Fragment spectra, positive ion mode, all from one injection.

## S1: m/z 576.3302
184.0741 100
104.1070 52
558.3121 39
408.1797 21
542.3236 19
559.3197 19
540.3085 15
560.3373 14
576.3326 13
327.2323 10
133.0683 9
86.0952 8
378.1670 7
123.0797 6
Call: Likely formula C28H50NO9P ([M+H]+, ion C28H51NO9P+). Confidence 0.76. It comes off at 6.8 min.
Peaks: 576.3326 = C28H51NO9P+ precursor; 540.3085 = C28H47NO7P+; 408.1797 = C17H31NO8P+; 378.1670 = C16H29NO7P+; 184.0741 = C5H15NO4P+; 123.0797 = C8H11O+; 104.1070 = C5H14NO+

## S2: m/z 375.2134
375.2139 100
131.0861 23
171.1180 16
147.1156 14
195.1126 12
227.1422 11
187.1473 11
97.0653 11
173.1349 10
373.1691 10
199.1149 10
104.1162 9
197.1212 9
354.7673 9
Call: Best ion formula, uncertain: C20H32NaO5+. A better scan would help confirm this. It comes off at 6.8 min.

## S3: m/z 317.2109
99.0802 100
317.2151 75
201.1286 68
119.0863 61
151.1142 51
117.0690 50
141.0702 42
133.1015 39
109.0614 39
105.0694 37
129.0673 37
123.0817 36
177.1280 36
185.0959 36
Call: By mass alone: 141.0702 C11H9+, 133.1015 C10H13+, 99.0802 C6H11O+. No formula scored well. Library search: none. It comes off at 6.8 min.

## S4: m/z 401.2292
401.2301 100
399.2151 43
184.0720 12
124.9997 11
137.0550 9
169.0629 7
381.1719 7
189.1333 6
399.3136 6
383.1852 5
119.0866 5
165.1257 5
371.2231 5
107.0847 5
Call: No formula scored well. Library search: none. It comes off at 6.9 min.

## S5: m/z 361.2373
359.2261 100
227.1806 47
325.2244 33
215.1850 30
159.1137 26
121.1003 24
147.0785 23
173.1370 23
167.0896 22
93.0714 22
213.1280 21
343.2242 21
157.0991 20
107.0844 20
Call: The ion is C22H33O4+. Much of the strong signal is not assigned to this ion. It comes off at 7.0 min.

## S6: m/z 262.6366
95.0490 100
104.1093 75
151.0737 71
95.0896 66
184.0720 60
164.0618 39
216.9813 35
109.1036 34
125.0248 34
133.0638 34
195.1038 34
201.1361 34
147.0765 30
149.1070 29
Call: No formula scored well. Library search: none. It comes off at 7.0 min.

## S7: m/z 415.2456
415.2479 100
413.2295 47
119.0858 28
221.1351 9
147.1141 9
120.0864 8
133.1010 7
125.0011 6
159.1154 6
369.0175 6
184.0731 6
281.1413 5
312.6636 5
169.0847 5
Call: Best ion formula, uncertain: C23H36NaO5+. It comes off at 7.3 min.

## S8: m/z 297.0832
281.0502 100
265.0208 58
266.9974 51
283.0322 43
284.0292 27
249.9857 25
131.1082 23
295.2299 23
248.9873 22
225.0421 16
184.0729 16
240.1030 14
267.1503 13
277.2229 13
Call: No formula scored well. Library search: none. It comes off at 7.3 min.

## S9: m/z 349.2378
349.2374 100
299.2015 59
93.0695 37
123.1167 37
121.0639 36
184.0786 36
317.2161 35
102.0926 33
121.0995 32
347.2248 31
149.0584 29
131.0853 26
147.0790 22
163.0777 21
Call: The ion is C21H33O4+. It comes off at 7.4 min.

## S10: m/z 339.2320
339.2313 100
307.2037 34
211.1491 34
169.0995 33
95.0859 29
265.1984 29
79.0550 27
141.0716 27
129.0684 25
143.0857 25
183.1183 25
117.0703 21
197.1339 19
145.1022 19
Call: Best ion formula, uncertain: C23H31O2+. It comes off at 7.5 min.

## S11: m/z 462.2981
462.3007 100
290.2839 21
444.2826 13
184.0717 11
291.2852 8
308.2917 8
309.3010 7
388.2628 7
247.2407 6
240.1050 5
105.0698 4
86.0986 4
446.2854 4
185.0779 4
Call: Tentatively the lipid LPE O-18:3 (C23H44NO6P, [M+H]+). It comes off at 7.8 min.

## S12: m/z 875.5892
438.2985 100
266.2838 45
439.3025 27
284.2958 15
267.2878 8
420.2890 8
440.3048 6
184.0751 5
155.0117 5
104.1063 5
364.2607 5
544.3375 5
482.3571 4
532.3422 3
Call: Best ion formula, uncertain: C42H89N2O12P2+. Confidence 0.58. It comes off at 8.0 min.
Peaks: 438.2985 = C21H45NO6P+; 364.2607 = C18H39NO4P+; 284.2958 = C18H38NO+; 266.2838 = C18H36N+; 184.0751 = C12H10NO+; 104.1063 = C5H14NO+

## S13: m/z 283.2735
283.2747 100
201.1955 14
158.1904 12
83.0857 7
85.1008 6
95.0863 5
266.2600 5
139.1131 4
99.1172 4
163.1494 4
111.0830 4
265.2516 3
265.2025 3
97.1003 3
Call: By mass alone: 158.1904 C10H24N+, 99.1172 C7H15+, 85.1008 C6H13+, 83.0857 C6H11+. No formula scored well. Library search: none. It comes off at 8.9 min.

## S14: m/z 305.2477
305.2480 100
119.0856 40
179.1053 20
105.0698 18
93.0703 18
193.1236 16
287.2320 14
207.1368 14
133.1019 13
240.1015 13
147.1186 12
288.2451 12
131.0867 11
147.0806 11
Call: The ion is C20H33O2+. It comes off at 8.9 min.

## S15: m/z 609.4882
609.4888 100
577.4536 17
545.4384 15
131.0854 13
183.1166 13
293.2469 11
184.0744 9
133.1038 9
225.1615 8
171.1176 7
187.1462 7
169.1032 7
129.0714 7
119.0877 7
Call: By mass alone: 131.0854 C10H11+. No formula scored well. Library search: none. It comes off at 9.3 min.

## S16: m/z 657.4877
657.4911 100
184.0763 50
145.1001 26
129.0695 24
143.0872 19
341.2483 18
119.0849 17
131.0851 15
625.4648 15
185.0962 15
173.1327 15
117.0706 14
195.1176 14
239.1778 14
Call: By mass alone: 173.1327 C13H17+, 131.0851 C10H11+, 129.0695 C10H9+. No formula scored well. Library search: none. It comes off at 9.4 min.

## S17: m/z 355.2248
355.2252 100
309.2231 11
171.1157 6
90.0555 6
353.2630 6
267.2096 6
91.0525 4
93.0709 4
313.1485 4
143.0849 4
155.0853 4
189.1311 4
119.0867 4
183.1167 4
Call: Best ion formula, uncertain: C21H32NaO3+. It comes off at 9.8 min.

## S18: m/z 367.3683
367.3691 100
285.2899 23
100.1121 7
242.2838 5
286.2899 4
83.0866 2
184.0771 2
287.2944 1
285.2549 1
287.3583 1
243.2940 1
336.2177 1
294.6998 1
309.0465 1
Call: Best ion formula, uncertain: C23H47N2O+. Confidence 0.86. It comes off at 11.7 min.
Possible structures for C23H46N2O [M+H]+ (probability): 1-cyclohexyl-3-hexadecylurea, CCCCCCCCCCCCCCCCNC(=O)NC1CCCCC1, p=14%; none of these, p=86%
Peaks: 367.3691 = C23H47N2O+ precursor; 285.2899 = C17H37N2O+; 242.2838 = C16H36N+; 100.1121 = C6H14N+

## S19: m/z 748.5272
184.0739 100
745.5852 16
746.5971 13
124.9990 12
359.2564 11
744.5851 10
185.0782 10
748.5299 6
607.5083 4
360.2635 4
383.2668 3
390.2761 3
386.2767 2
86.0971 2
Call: Best ion formula, uncertain: C43H75NO7P+. Likely class: Glycerophospholipids. A better scan would help confirm this. Confidence 0.82. It comes off at 11.8 min.
Peaks: 748.5299 = C43H75NO7P+ precursor; 607.5083 = C41H67O3+; 184.0739 = C5H15NO4P+; 124.9990 = C2H6O4P+

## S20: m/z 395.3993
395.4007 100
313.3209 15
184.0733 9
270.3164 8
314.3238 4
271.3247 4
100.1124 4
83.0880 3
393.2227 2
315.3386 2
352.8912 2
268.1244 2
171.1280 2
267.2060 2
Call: By mass alone: 100.1124 C6H14N+. No formula scored well. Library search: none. It comes off at 12.4 min.

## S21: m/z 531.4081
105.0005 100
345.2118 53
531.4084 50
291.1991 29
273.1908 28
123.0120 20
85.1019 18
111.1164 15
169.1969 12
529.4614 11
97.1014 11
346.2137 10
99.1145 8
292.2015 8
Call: Tentatively CCCCCCCCCCCCOC(=O)CCSCCC(=O)OCCCCCCC(O)CCCCC or a related isomer (C30H58O5S, [M+H]+). A better scan would help confirm this. Confidence 0.69. It comes off at 13.0 min.
Possible structures for C30H58O5S [M+H]+ (probability): Didodecyl 3,3'-sulphinylbispropionate, CCCCCCCCCCCCOC(=O)CC[S+]([O-])CCC(=O)OCCCCCCCCCCCC, p=13%; CCCCCCCCCCCCOC(=O)CCSCCC(=O)OCCCCCCC(O)CCCCC, p=12%; CCCCCCCCCCCCOC(=O)CCSCC(O)C(=O)OCCCCCCCCCCCC, p=3%; none of these, p=72%
Peaks: 531.4084 = C30H59O5S+ precursor; 291.1991 = C15H31O3S+; 123.0120 = C3H7O3S+; 111.1164 = C8H15+; 105.0005 = C3H5O2S+; 97.1014 = C7H13+; 85.1019 = C6H13+

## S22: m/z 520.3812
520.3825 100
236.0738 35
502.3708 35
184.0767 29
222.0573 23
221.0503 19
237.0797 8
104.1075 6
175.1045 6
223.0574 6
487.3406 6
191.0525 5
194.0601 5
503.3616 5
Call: Precursor loses H2O to 502.3708. By mass alone: 104.1075 C5H14NO+. No formula scored well. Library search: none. It comes off at 13.1 min.

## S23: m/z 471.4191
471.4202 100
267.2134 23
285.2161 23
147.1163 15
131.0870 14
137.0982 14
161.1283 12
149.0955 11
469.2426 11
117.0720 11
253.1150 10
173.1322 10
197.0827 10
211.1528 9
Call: Best ion formula, uncertain: C32H55O2+. A better scan would help confirm this. It comes off at 13.3 min.

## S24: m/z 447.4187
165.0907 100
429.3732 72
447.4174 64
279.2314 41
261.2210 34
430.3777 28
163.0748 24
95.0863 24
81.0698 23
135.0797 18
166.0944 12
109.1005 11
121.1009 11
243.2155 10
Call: By mass alone: 121.1009 C9H13+, 81.0698 C6H9+. No formula scored well. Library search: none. It comes off at 13.4 min.

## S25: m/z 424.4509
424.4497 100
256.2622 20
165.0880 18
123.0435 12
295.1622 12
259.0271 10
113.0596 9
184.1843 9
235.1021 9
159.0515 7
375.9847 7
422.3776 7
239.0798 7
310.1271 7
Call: By mass alone: 113.0596 C6H9O2+. No formula scored well. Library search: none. It comes off at 14.0 min.

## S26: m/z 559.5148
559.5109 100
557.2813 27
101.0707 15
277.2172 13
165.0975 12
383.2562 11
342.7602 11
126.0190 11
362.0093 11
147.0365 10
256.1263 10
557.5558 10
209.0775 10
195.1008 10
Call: By mass alone: 126.0190 C5H4NO3+, 101.0707 C4H9N2O+. No formula scored well. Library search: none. It comes off at 14.5 min.

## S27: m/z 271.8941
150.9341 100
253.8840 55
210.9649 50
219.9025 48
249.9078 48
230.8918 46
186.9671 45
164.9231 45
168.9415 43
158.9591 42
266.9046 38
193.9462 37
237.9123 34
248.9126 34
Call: Likely inorganic or metal-containing ion. Confidence 0.65. It comes off at 15.0 min.

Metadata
Source: Homo sapiens
Mass spectrometer: maXis 4G
Study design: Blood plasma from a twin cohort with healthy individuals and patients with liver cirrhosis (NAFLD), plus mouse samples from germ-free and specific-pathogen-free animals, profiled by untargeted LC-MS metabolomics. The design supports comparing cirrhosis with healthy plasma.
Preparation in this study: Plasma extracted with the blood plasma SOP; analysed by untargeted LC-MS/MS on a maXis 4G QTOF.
Clinical group: healthy
Material: blood plasma
Title: Nobel twin study blood plasma
